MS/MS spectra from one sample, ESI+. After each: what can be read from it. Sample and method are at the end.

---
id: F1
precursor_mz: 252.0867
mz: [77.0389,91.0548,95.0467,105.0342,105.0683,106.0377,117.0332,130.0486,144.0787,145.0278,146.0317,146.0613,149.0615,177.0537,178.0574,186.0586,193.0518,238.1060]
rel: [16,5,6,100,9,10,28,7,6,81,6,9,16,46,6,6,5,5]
label: ["C6H5+","C7H7+",null,"C7H5O+",null,null,"C8H5O+","C5H8NO3+",null,"C9H5O2+",null,null,null,"C10H9O3+ (C2H5NO2 lost)",null,null,null,null]
Assignment: Ion formula C12H14NO5+; adduct and structure open. A better scan would help confirm this. Confidence 0.97. Elutes at 137 s.

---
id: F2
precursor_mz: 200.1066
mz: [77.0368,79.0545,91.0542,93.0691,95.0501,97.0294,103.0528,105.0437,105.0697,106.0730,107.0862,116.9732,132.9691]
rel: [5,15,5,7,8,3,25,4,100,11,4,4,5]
label: [null,"C6H7+","C7H7+","C7H9+",null,null,null,null,"C8H9+ (C5H5NO lost)",null,null,null,null]
Assignment: Tentative composition C13H14NO+. This spectrum alone may not be enough to confirm it. Confidence 0.79. Elutes at 143 s.

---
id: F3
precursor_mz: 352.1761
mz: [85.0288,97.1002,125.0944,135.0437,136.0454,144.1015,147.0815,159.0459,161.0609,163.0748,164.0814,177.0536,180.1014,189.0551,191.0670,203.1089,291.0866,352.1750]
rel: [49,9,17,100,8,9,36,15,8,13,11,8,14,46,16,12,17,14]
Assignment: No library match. Formula: undetermined. Low-mass fragments fit 97.1002 C7H13+, 85.0288 C4H5O2+. Elutes at 211 s.

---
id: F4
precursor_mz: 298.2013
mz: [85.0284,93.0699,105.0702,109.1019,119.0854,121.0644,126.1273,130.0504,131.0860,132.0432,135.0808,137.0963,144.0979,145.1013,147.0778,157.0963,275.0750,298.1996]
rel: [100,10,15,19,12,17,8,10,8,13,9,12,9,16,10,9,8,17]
label: ["C4H5O2+","C7H9+","C8H9+","C8H13+","C9H11+","C8H9O+","C8H16N+","C5H8NO3+","C10H11+","C8H6NO+","C9H11O+","C9H13O+",null,"C11H13+",null,null,null,"precursor"]
Assignment: Ion C16H28NO4+, likely [M+H]+ of C16H27NO4; structure open. Confidence 0.73. Elutes at 227 s.

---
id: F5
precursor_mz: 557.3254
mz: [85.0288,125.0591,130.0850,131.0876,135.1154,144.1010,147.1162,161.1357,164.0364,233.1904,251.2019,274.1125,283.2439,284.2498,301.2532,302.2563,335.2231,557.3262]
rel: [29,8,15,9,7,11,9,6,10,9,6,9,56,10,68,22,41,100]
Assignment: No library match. Formula: undetermined. Low-mass fragments fit 147.1162 C11H15+, 85.0288 C4H5O2+. Elutes at 328 s.

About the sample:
Source: Homo sapiens
MS platform: maXis
Study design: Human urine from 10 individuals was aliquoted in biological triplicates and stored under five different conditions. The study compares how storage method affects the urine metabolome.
Run details: treatment: storage in freezer for 1 month; material: urine
Dataset: Urine Storage Study 5.16.22
